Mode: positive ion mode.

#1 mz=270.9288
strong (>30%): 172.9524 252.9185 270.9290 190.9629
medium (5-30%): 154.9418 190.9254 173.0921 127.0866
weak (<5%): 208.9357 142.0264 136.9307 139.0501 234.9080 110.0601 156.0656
Likely inorganic or metal-containing ion. Confidence 0.80. Retention time: 4.2 min.

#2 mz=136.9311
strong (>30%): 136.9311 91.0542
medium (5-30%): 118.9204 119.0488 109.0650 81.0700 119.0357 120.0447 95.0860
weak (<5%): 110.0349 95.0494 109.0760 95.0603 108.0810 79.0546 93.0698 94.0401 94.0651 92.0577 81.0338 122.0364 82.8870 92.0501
Precursor loses H2O to 118.9204. Retention time: 4.3 min.

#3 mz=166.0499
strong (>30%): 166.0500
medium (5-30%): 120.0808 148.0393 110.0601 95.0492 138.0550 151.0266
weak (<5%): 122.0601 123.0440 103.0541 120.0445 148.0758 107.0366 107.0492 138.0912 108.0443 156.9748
Fragments: 148.0393 C8H6NO2+, 110.0601 C6H8NO+, 95.0492 C6H7O+. C8H8NO3+; most likely C8H7NO3 as [M+H]+. No structure assigned. Confidence 0.85. Retention time: 4.3 min.
Possible structures for C8H7NO3 [M+H]+ (probability): Coixol, COc1ccc2nc(O)oc2c1: 0.26; 5-methoxy-3H-1,3-benzoxazol-2-one, COc1ccc2oc(=O)[nH]c2c1: 0.11; not listed: 0.63

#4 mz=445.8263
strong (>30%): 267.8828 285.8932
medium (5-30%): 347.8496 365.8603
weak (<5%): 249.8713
Likely inorganic or metal-containing ion. Confidence 0.80. Retention time: 4.3 min.

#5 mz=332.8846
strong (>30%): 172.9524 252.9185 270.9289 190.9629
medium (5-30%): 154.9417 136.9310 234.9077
Likely inorganic or metal-containing ion. Confidence 0.80. Retention time: 4.3 min.

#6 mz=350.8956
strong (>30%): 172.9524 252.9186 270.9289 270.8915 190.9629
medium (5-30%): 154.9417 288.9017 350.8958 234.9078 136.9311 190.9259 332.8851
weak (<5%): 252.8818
Likely inorganic or metal-containing ion. Confidence 0.80. Retention time: 4.3 min.

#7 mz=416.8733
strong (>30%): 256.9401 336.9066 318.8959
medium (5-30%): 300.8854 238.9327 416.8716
Likely inorganic or metal-containing ion. Confidence 0.80. Retention time: 4.3 min.

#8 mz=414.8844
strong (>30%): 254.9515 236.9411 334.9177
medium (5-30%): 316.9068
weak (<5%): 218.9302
Likely inorganic or metal-containing ion. Confidence 0.80. Retention time: 4.3 min.

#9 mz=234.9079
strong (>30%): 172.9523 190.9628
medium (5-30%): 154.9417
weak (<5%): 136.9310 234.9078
Likely inorganic or metal-containing ion. Confidence 0.80. Retention time: 4.4 min.

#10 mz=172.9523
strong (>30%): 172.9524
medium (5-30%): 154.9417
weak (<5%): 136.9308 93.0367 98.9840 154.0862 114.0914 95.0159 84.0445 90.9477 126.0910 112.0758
Probably not a sample metabolite as such: iron adduct ion, FeC2H3N3O3+. Confidence 0.72. Retention time: 4.4 min.

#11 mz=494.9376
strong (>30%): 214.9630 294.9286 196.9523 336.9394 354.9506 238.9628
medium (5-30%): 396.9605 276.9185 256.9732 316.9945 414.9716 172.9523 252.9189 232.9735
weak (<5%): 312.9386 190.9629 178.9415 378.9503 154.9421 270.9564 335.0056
Likely inorganic or metal-containing ion. Confidence 0.80. Retention time: 4.4 min.

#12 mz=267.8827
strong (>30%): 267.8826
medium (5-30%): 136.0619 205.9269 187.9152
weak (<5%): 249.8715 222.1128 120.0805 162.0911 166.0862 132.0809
Likely inorganic or metal-containing ion. This scan alone may not settle the call. Confidence 0.78. Retention time: 4.4 min.

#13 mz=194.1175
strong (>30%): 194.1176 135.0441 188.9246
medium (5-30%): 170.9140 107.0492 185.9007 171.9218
Peaks explained: 135.0441 C8H7O2+, 107.0492 C7H7O+. Tentatively (4-carboxyphenyl)methyl-trimethylazanium, C[N+](C)(C)Cc1ccc(C(=O)O)cc1 (C11H16NO2, [M]+). Retention time: 4.4 min.

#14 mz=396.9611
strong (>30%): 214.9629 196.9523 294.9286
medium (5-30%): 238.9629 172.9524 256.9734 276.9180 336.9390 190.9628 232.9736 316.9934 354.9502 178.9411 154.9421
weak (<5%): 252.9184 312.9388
Likely inorganic or metal-containing ion. Confidence 0.80. Retention time: 4.5 min.

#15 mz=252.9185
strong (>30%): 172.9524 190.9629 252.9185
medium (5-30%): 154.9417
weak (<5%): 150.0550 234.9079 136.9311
Likely inorganic or metal-containing ion. Confidence 0.80. Retention time: 4.5 min.

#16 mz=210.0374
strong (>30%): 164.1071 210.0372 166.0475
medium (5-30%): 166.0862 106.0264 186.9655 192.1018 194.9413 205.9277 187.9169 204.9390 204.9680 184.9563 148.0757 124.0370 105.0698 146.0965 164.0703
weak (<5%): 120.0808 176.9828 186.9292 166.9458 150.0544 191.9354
Peaks explained: 166.0475 C6H9NNaO3+, 124.0370 C4H7NNaO2+, 106.0264 C4H5NNaO+. C7H9NNaO5+; most likely C7H9NO5 as [M+Na]+. No structure assigned. Retention time: 4.5 min.

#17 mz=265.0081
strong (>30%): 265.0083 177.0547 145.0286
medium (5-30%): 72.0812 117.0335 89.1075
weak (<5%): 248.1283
Composition C6H11NaO8P+; not identified further. This ion alone may not settle the call. Retention time: 4.5 min.

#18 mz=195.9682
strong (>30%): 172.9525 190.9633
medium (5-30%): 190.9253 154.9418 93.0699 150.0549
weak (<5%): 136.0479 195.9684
Likely inorganic or metal-containing ion. This scan alone may not settle the call. Confidence 0.78. Retention time: 4.5 min.

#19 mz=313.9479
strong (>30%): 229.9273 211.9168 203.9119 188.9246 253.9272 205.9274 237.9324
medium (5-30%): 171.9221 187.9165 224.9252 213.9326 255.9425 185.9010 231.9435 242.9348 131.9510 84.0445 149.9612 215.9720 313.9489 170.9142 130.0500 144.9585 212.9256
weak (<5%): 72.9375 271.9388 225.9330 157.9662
Likely inorganic or metal-containing ion. Confidence 0.80. Retention time: 4.6 min.

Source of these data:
Organism: Solanum lycopersicum
Instrument: Q Exactive
Study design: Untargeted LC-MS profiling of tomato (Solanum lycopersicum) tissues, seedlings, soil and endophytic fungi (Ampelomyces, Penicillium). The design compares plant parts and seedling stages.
Material: Seedling
Extract: methanol-water (1:1)
Time: 1 days post planting
Method: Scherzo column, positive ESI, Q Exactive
Dataset: Tomato Endophyte Positive Mode
